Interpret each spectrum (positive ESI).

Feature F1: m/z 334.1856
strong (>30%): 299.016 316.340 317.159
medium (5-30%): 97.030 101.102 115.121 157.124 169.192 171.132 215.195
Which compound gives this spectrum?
Neutral losses: NH3 to 317.159. Elutes at 924 s.

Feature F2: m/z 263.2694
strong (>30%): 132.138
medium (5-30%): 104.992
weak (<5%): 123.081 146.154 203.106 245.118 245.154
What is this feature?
Ion formula probably C14H35N2O2+. (p = 0.74). Elutes at 924 s.
Peaks:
132.138 = C7H18NO+

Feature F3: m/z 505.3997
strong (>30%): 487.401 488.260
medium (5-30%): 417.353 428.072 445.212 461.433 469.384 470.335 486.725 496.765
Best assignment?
Ion formula probably C30H53N2O4+. A better scan would help confirm this. Much of the strong signal is not assigned to this ion. Elutes at 944 s.

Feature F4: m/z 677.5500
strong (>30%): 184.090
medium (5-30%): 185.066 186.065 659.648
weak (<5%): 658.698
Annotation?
Ion formula probably C37H76N2O6P+. What was isolated is the M+2 isotope of that ion. (p = 0.61). Elutes at 962 s.

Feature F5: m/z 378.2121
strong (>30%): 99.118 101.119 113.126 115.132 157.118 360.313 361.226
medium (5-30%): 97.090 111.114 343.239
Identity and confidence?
Ion formula probably C17H32NO8+. A better scan would help confirm this. Much of the strong signal is not assigned to this ion. Elutes at 964 s.

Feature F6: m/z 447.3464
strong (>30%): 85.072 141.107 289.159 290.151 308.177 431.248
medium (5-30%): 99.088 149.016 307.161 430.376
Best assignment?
Ion formula probably C28H47O4+. Much of the strong signal is not assigned to this ion. Elutes at 965 s.

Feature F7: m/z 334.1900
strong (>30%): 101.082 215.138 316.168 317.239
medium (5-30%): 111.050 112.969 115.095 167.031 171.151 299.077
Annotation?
Fragments with one fitting formula: 101.082 C3H9N4+. Elutes at 966 s.

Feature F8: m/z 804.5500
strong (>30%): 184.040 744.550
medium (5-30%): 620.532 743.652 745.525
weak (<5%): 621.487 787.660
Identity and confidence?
Ion formula probably C44H80NNaO8P+. (p = 0.66). Elutes at 968 s.
Peaks:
184.040 = C11H6NO2+

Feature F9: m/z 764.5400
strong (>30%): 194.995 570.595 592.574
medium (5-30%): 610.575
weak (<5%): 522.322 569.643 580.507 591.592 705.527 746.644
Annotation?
Ion formula probably C40H79NO10P+. A better scan would help confirm this. Elutes at 973 s.

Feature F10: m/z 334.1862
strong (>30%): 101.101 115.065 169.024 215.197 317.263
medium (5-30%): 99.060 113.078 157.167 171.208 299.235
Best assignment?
No confident match or formula. Elutes at 974 s.

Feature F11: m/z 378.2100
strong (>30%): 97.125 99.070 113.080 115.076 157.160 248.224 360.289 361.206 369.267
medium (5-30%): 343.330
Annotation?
Fragments with one fitting formula: 115.076 C6H11O2+. Elutes at 986 s.

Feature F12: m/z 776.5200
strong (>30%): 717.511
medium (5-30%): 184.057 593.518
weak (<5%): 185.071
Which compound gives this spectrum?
C42H76NNaO8P+; most likely C42H76NO8P as [M+Na]+. No structure assigned. Class: Glycerophospholipids. A better scan would help confirm this. (p = 0.86). Elutes at 994 s.
Peaks:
717.511 = C42H72NO6P+•

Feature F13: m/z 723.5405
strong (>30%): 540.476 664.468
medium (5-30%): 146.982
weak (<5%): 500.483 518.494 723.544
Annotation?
Tentatively the lipid SM 34:2;O2 (C39H77N2O6P, [M+Na]+). (p = 0.55). Elutes at 999 s.
Peaks:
146.982 = C2H5NaO4P+
664.468 = C36H68NNaO6P+ loss of C3H9N
723.544 = C39H77N2NaO6P+ precursor

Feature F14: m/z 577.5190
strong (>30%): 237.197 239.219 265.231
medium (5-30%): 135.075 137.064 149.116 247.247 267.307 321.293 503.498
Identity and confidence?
The ion is C37H69O4+. A better scan would help confirm this. Much of the strong signal is not assigned to this ion. Elutes at 1019 s.

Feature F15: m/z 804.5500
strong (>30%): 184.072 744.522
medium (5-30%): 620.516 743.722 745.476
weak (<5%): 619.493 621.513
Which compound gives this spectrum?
Ion formula probably C46H79NO8P+. A better scan would help confirm this. Elutes at 1019 s.

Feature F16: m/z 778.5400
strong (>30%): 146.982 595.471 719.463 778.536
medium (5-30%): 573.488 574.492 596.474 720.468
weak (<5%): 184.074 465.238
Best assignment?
Ion formula probably C42H78NNaO8P+. Class: Glycerophospholipids. (p = 0.51). Elutes at 1021 s.
Peaks:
146.982 = C2H5NaO4P+
719.463 = C39H69NaO8P+ loss of C3H9N
778.536 = C42H78NNaO8P+ precursor

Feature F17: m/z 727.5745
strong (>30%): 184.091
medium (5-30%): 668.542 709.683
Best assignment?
Ion formula probably C41H80N2O6P+. A better scan would help confirm this. Much of the strong signal is not assigned to this ion. Elutes at 1022 s.

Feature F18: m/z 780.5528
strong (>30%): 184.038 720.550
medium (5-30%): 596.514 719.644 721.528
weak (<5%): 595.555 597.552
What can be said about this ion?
The ion is C44H79NO8P+. A better scan would help confirm this. Elutes at 1026 s.

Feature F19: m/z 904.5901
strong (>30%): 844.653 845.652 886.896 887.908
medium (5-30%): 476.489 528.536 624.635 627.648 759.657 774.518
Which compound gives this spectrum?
Ion formula probably C47H87NO13P+. Much of the strong signal is not assigned to this ion. Elutes at 1027 s.

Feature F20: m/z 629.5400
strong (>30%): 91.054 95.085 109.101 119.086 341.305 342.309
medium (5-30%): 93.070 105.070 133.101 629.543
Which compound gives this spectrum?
Ion formula probably C41H71O4+. What was isolated is the M+2 isotope of that ion. (p = 0.76). Elutes at 1031 s.

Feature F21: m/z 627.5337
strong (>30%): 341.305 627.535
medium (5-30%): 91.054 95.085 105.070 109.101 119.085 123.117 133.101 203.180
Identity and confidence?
Ion formula probably C41H71O4+. Elutes at 1042 s.
Peaks:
91.054 = C7H7+
95.085 = C7H11+
105.070 = C8H9+
109.101 = C8H13+
119.085 = C9H11+
123.117 = C9H15+
133.101 = C10H13+
203.180 = C15H23+
341.305 = C21H41O3+
627.535 = C41H71O4+ precursor

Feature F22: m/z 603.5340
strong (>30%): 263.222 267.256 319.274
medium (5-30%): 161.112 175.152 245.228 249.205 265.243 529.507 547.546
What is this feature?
Ion formula probably C39H71O4+. Elutes at 1047 s.

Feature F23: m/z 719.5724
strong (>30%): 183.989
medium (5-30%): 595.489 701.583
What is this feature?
Ion formula probably C39H80N2O7P+. A better scan would help confirm this. Elutes at 1049 s.

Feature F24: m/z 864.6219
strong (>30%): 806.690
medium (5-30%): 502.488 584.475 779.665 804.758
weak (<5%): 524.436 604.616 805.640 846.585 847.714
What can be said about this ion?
Ion formula probably C46H90NO11S+. A better scan would help confirm this. Much of the strong signal is not assigned to this ion. Elutes at 1051 s.

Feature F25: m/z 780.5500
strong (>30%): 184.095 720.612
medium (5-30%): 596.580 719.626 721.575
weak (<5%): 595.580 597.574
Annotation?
Ion formula probably C44H79NO8P+. A better scan would help confirm this. Elutes at 1061 s.

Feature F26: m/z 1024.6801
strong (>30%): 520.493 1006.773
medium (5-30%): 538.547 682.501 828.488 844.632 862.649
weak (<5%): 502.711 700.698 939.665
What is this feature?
Ion formula probably C52H98NO18+. A better scan would help confirm this. Much of the strong signal is not assigned to this ion. Elutes at 1064 s.

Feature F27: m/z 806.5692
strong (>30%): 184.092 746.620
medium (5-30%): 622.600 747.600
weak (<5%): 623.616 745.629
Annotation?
Ion formula probably C46H81NO8P+. A better scan would help confirm this. Much of the strong signal is not assigned to this ion. Elutes at 1066 s.

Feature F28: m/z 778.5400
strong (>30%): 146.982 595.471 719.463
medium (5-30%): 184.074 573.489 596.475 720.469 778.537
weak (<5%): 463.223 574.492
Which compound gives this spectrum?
Ion formula probably C42H78NNaO8P+. Class: Glycerophospholipids. (p = 0.51). Elutes at 1068 s.
Peaks:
146.982 = C2H5NaO4P+
573.489 = C37H65O4+
719.463 = C39H69NaO8P+ loss of C3H9N
778.537 = C42H78NNaO8P+ precursor

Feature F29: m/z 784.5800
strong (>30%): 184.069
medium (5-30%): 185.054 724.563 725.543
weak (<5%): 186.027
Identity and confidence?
Ion formula probably C42H84NNaO8P+. Much of the strong signal is not assigned to this ion. Elutes at 1073 s.

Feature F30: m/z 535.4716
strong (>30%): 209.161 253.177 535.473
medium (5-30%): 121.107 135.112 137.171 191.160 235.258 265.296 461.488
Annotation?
The ion is C34H63O4+. A better scan would help confirm this. Much of the strong signal is not assigned to this ion. Elutes at 1082 s.

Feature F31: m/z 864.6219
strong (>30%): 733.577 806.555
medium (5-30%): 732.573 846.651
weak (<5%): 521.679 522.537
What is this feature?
Ion formula probably C46H88NO13+. What was isolated is the M+2 isotope of that ion. Elutes at 1101 s.

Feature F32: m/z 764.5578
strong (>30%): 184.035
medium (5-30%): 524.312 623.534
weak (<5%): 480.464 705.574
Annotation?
Ion formula probably C44H79NO7P+. A better scan would help confirm this. Elutes at 1103 s.

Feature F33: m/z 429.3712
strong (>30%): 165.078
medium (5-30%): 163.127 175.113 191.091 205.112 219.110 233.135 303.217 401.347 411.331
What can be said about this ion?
Ion formula probably C29H49O2+. A better scan would help confirm this. Much of the strong signal is not assigned to this ion. Elutes at 1140 s.

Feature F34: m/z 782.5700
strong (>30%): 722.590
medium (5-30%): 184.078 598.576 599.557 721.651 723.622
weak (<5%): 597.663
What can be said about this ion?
Ion formula probably C44H81NO8P+. Elutes at 1145 s.

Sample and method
Sample origin: Homo sapiens
Mass spectrometer: LTQ Velos ETD
Study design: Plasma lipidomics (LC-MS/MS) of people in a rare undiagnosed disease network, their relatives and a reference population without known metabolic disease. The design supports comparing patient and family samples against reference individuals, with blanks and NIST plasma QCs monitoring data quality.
Sample metadata: clinical group: reference population, no known metabolic disease; method: LC-MS/MS lipidomics positive mode; material: blood plasma
Title: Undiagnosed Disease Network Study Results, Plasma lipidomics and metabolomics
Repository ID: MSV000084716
